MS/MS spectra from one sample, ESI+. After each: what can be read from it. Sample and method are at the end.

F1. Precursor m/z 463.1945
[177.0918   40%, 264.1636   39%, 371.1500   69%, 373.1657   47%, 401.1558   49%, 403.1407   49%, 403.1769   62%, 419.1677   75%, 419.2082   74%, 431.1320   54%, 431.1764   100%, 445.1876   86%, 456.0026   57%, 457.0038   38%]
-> Ion formula C24H31O9+; adduct and structure open. This scan alone may not settle the call. Retention time: 385 s.

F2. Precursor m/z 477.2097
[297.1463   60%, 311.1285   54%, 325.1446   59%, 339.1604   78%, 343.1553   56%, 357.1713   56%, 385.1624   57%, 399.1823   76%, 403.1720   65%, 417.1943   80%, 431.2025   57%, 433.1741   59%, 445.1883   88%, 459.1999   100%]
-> Ion formula C25H33O9+; adduct and structure open. This scan alone may not settle the call. Retention time: 441 s.

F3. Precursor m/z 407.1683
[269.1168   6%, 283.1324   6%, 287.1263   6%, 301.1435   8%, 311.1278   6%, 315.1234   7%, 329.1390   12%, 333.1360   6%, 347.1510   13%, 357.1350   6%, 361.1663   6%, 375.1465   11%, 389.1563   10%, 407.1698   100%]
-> Ion formula probably C21H27O8+. This scan alone may not settle the call. Retention time: 365 s.

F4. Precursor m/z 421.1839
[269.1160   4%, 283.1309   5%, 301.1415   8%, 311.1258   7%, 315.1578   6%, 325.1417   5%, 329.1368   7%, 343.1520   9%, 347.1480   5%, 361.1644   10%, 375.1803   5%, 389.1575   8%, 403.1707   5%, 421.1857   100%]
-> Ion C22H29O8+, likely [M+H]+ of C22H28O8; structure open. Retention time: 439 s.
Fragment ions: 269.1160 C17H17O3+; 283.1309 C18H19O3+; 301.1415 C18H21O4+; 311.1258 C19H19O4+; 315.1578 C19H23O4+; 325.1417 C20H21O4+; 329.1368 C19H21O5+; 343.1520 C20H23O5+; 347.1480 C19H23O6+; 361.1644 C20H25O6+; 389.1575 C21H25O7+; 421.1857 C22H29O8+ (precursor)

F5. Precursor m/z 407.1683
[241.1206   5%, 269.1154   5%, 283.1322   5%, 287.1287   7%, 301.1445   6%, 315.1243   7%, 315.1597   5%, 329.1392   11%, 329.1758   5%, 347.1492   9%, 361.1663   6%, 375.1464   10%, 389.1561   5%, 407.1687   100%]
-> Ion formula C21H27O8+; adduct and structure open. This scan alone may not settle the call. Retention time: 390 s.

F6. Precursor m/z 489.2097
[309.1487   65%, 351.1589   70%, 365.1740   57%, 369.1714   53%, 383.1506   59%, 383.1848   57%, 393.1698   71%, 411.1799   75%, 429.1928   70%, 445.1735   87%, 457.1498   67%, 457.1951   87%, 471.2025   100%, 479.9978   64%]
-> Ion formula probably C26H33O9+. This scan alone may not settle the call. Retention time: 409 s.

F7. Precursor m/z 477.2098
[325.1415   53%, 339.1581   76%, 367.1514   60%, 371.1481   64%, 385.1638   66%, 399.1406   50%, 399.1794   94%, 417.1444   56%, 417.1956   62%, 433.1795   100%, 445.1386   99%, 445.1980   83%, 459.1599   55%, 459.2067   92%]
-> Ion C25H33O9+, likely [M+H]+ of C25H32O9; structure open. Retention time: 398 s.
Fragment ions: 325.1415 C20H21O4+; 339.1581 C21H23O4+; 367.1514 C22H23O5+; 371.1481 C21H23O6+; 385.1638 C22H25O6+; 399.1406 C22H23O7+; 399.1794 C23H27O6+

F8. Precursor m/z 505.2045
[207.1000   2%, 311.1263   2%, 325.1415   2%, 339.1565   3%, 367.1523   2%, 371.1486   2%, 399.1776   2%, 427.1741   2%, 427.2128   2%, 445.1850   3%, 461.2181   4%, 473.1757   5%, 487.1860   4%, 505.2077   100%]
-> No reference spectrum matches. No formula scored well. Mass differences fit C6H12O6 to 325.1415. Retention time: 434 s.

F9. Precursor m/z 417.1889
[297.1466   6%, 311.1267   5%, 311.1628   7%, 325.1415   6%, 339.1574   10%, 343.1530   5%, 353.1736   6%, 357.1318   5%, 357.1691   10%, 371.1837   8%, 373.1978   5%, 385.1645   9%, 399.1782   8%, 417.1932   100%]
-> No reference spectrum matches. Ranked ion formulas (unconfirmed): C23H29O7+ (96% of fragment height). Top candidate: [M+H]+ of C23H28O7. Under C23H29O7+: main product ions: 399.1782 C23H27O6+, 385.1645 C22H25O6+, 373.1978 C22H29O5+, 371.1837 C22H27O5+, 357.1691 C21H25O5+, 357.1318 C20H21O6+, 353.1736 C22H25O4+, 343.1530 C20H23O5+, 339.1574 C21H23O4+, 325.1415 C20H21O4+, 311.1628 C20H23O3+, 311.1267 C19H19O4+, 297.1466 C19H21O3+. Mass differences fit H2O to 399.1782, CO2 to 373.1978, CH2O2 to 371.1837. Retention time: 430 s.

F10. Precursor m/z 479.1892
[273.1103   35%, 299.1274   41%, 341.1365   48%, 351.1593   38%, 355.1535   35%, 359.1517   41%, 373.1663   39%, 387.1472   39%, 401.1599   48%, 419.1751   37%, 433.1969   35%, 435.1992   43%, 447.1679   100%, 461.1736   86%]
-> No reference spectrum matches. No formula scored well. Mass differences fit CO2 to 435.1992. Retention time: 376 s.

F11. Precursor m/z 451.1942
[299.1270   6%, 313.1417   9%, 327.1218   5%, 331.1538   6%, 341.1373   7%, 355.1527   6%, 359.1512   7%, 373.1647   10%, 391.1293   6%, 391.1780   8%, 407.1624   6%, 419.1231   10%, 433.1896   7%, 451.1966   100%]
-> Ion C23H31O9+, likely [M+H]+ of C23H30O9; structure open. Retention time: 390 s.

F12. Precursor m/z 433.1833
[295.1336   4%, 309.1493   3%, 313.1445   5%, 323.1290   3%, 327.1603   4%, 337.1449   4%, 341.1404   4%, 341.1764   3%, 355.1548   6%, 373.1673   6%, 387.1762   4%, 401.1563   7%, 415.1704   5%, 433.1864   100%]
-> Ion formula probably C23H29O8+. This scan alone may not settle the call. Retention time: 413 s.

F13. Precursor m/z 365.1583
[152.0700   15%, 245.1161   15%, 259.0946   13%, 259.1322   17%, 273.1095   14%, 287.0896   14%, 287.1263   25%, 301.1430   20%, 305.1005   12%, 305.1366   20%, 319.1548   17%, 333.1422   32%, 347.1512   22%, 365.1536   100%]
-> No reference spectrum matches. No formula scored well. Mass differences fit C2H4O2 to 305.1366. Small ions: 152.0700 C8H10NO2+. Retention time: 313 s.

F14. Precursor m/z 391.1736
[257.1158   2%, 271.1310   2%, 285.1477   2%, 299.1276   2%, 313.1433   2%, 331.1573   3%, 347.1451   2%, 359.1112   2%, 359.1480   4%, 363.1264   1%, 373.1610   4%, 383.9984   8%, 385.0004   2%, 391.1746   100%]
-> Ion C21H27O7+, likely [M+H]+ of C21H26O7; structure open. Retention time: 395 s.

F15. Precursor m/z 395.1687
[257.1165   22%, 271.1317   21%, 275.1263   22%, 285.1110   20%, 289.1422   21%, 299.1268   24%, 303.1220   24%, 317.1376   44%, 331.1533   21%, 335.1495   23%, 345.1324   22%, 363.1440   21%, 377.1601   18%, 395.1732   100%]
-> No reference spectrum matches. No formula scored well. Retention time: 344 s.

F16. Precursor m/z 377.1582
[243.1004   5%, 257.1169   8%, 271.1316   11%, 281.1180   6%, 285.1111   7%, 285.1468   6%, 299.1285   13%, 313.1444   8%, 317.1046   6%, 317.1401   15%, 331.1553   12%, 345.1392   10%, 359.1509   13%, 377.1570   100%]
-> Ion C20H25O7+, likely [M+H]+ of C20H24O7; structure open. Retention time: 345 s.

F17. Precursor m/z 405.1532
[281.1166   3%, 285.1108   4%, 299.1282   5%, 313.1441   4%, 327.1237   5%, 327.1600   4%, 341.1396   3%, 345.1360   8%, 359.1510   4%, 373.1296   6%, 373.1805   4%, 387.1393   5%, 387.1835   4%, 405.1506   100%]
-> Ion formula C21H25O8+; adduct and structure open. This scan alone may not settle the call. Retention time: 334 s.

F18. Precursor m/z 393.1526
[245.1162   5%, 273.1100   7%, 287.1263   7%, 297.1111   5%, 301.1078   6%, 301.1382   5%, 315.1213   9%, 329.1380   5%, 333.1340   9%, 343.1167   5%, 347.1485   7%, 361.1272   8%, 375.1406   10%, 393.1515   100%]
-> Ion C20H25O8+, likely [M+H]+ of C20H24O8; structure open. Retention time: 338 s.
Fragment ions: 245.1162 C15H17O3+; 273.1100 C16H17O4+; 287.1263 C17H19O4+; 297.1111 C18H17O4+; 315.1213 C18H19O5+; 329.1380 C19H21O5+; 343.1167 C19H19O6+; 347.1485 C19H23O6+; 361.1272 C19H21O7+; 393.1515 C20H25O8+ (precursor)

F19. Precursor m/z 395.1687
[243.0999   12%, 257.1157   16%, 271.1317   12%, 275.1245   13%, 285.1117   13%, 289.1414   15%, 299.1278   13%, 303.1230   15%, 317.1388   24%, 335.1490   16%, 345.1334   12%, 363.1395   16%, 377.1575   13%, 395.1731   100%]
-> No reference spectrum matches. No formula scored well. Mass differences fit H2O to 377.1575. Retention time: 385 s.

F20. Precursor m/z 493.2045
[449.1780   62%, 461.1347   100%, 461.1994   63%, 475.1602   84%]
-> Ion formula probably C25H33O10+. This scan alone may not settle the call. Retention time: 351 s.

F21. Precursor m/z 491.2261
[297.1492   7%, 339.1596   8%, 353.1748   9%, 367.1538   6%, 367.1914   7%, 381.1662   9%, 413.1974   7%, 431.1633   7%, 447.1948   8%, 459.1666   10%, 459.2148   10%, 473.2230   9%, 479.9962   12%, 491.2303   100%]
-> Ion formula probably C26H35O9+. This scan alone may not settle the call. Retention time: 443 s.

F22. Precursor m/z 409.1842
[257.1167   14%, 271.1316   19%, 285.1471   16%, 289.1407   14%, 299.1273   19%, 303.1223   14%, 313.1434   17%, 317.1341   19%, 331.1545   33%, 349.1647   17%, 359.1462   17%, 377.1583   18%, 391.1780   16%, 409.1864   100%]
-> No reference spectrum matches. No formula scored well. Mass differences fit CH4O to 377.1583. Retention time: 406 s.

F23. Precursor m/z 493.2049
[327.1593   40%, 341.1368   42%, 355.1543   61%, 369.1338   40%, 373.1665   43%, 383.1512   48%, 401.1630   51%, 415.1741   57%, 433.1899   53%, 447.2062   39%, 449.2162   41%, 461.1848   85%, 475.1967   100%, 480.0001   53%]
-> Ion formula probably C25H33O10+. This scan alone may not settle the call. Retention time: 411 s.

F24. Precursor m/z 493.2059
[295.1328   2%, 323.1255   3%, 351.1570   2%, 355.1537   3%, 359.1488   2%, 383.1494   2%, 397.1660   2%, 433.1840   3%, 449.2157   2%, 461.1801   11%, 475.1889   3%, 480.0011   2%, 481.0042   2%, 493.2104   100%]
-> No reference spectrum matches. No formula scored well. Mass differences fit CH4O to 461.1801, CO2 to 449.2157, C2H4O2 to 433.1840. Retention time: 432 s.

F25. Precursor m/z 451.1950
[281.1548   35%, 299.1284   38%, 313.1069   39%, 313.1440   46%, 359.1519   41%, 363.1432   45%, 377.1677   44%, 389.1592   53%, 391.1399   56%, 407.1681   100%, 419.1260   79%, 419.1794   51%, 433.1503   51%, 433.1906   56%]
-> Ion formula probably C23H31O9+. This scan alone may not settle the call. Retention time: 359 s.

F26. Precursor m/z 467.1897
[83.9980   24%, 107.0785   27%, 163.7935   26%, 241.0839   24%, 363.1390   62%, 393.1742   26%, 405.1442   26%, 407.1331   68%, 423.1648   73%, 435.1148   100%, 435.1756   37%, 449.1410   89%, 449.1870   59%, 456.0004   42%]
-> Ion formula probably C23H31O10+. This scan alone may not settle the call. Retention time: 341 s.

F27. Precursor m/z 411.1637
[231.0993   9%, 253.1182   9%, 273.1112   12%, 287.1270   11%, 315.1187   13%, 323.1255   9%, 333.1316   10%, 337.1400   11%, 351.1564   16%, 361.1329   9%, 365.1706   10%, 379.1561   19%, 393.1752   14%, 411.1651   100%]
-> Ion formula C20H27O9+; adduct and structure open. This scan alone may not settle the call. Retention time: 319 s.

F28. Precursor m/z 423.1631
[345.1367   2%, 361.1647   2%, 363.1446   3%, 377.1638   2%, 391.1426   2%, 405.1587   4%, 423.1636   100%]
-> Ion formula C21H27O9+; adduct and structure open. This scan alone may not settle the call. Retention time: 337 s.

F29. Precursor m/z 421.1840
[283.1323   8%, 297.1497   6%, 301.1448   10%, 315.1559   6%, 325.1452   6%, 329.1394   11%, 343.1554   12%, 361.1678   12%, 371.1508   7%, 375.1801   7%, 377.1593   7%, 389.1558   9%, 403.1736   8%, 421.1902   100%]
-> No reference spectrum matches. No formula scored well. Mass differences fit H2O to 403.1736, CH4O to 389.1558. Retention time: 403 s.

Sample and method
Source given for the study: environmental samples
MS platform: Q Exactive
Setting: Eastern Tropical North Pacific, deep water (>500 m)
Material: deep seawater dissolved organic matter
Data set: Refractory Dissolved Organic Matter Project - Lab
Tags: dissolved organic matter
